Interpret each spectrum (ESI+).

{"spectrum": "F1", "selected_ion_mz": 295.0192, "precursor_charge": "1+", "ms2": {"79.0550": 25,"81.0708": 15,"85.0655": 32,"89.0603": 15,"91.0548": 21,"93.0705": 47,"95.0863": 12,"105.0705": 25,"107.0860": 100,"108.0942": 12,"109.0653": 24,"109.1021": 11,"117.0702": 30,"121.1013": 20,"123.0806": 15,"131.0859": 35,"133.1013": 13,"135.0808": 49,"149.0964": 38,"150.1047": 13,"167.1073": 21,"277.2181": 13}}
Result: Low-mass fragments fit 93.0705 C7H9+, 91.0548 C7H7+, 89.0603 C4H9O2+, 85.0655 C5H9O+, 81.0708 C6H9+, 79.0550 C6H7+. Candidate ion formulas, none certain: C11H12BrN4O+ 0.11. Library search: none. RT = 341 s

{"spectrum": "F2", "selected_ion_mz": 236.2223, "precursor_charge": "1+", "ms2": {"83.0863": [14, "C6H11+"],"89.0604": 100,"101.0967": [24, "C6H13O+ (piece *CCOCCCC)"],"107.0708": [21, "C4H11O3+"],"145.1225": 29,"163.1331": [21, "C8H19O3+ (piece *OCCOCCOCCCC)"],"219.1958": [28, "C12H27O3+ (loss of NH3)"]}}
Result: Likely 1-[2-(2-butoxyethoxy)ethoxy]butane, CCCCOCCOCCOCCCC (C12H26O3, [M+NH4]+). Class: Organooxygen compounds. Estimated probability 0.80. RT = 341 s.
Chance of each structure for C12H26O3 [M+NH4]+: 1-[2-(2-butoxyethoxy)ethoxy]butane, CCCCOCCOCCOCCCC, p=80%; none of these, p=20%

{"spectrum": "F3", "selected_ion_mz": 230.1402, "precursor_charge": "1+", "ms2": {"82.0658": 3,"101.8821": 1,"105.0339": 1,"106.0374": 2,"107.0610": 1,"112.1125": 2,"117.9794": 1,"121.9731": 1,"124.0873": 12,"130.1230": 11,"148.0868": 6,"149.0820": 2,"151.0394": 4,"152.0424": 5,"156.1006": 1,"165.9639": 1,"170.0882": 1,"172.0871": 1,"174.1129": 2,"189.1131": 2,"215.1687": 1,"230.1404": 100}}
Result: Best ion formula, uncertain: C12H16N5+. This ion alone may not settle the call. RT = 345 s

{"spectrum": "F4", "selected_ion_mz": 308.2798, "precursor_charge": "1+", "ms2": {"83.0861": [4, "C6H11+"],"85.1019": [61, "C6H13+"],"89.0604": 91,"133.0862": 29,"151.0967": [100, "C6H15O4+"],"291.2536": [33, "C16H35O4+ (loss of NH3)"]}}
Result: Tentatively 2-[2-(2-decoxyethoxy)ethoxy]ethanol, CCCCCCCCCCOCCOCCOCCO or a related isomer (C16H34O4, [M+NH4]+). Class: Organooxygen compounds. Estimated probability 0.56. RT = 350 s.
Chance of each structure for C16H34O4 [M+NH4]+: 2-[2-(2-decoxyethoxy)ethoxy]ethanol, CCCCCCCCCCOCCOCCOCCO, p=56%; 2-[2-[2-(8-methylnonoxy)ethoxy]ethoxy]ethanol, CC(C)CCCCCCCOCCOCCOCCO, p=11%; none of these, p=33%

{"spectrum": "F5", "selected_ion_mz": 328.2849, "precursor_charge": "1+", "ms2": {"81.0707": [8, "C6H9+"],"83.0863": [9, "C6H11+"],"93.0705": [4, "C7H9+"],"95.0861": [21, "C7H11+"],"97.1018": [9, "C7H13+"],"109.1016": [18, "C8H13+"],"119.0859": [6, "C9H11+"],"133.1017": [7, "C10H13+"],"147.1171": [5, "C11H15+"],"151.1485": [5, "C11H19+"],"175.1484": [37, "C13H19+"],"193.1589": 27,"211.1696": [17, "C13H23O2+"],"228.1961": [100, "C13H26NO2+"],"229.1796": 4}}
Result: The ion is C19H38NO3+. A better scan would help confirm this. Estimated probability 0.93. RT = 360 s

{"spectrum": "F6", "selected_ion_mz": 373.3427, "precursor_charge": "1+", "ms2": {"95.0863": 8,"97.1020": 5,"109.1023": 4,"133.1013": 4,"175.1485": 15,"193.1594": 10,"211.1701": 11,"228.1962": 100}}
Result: Candidate ion formulas, none certain: C21H45N2O3+ 0.85. Assuming C21H45N2O3+: main product ions: 228.1962 C13H26NO2+, 193.1594 C13H21O+, 175.1485 C13H19+, 133.1013 C10H13+, 109.1023 C8H13+, 97.1020 C7H13+, 95.0863 C7H11+. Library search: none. RT = 360 s

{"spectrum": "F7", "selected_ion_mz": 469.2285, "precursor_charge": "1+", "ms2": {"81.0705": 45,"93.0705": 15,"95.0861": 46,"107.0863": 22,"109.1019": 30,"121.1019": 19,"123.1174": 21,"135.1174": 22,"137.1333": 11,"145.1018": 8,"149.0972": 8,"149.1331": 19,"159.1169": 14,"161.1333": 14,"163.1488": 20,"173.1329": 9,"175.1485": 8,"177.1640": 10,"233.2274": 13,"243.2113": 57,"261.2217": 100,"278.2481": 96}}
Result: Low-mass fragments fit 173.1329 C13H17+, 163.1488 C12H19+, 161.1333 C12H17+, 159.1169 C12H15+, 149.1331 C11H17+, 149.0972 C10H13O+, 145.1018 C11H13+, 137.1333 C10H17+, 135.1174 C10H15+, 123.1174 C9H15+, 121.1019 C9H13+, 109.1019 C8H13+, 107.0863 C8H11+, 95.0861 C7H11+, 93.0705 C7H9+, 81.0705 C6H9+. No confident formula. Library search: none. RT = 369 s

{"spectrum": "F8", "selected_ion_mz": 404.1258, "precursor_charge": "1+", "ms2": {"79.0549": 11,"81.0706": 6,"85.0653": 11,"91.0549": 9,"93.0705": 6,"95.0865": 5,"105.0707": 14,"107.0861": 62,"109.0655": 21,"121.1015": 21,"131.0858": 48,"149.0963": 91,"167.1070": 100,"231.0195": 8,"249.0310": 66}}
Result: Candidate ion formulas, none certain: C20H23NO6P+ 0.52. Top candidate: [M+H]+ of C20H22NO6P. Assuming C20H23NO6P+: assigned ions: 249.0310 C12H10O4P+, 167.1070 C10H15O2+, 149.0963 C10H13O+, 131.0858 C10H11+, 121.1015 C9H13+, 109.0655 C7H9O+, 107.0861 C8H11+, 105.0707 C8H9+, 95.0865 C7H11+, 93.0705 C7H9+, 91.0549 C7H7+, 85.0653 C5H9O+, 81.0706 C6H9+, 79.0549 C6H7+. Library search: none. RT = 377 s

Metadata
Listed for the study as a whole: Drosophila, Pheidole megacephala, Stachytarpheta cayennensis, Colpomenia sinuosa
MS platform: Q Exactive
Method: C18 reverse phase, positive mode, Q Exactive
Extract: methanol (100%)
Material: seawater dissolved organic matter
Latitude and longitude as deposited: 21.64 N, 158.07 W
Data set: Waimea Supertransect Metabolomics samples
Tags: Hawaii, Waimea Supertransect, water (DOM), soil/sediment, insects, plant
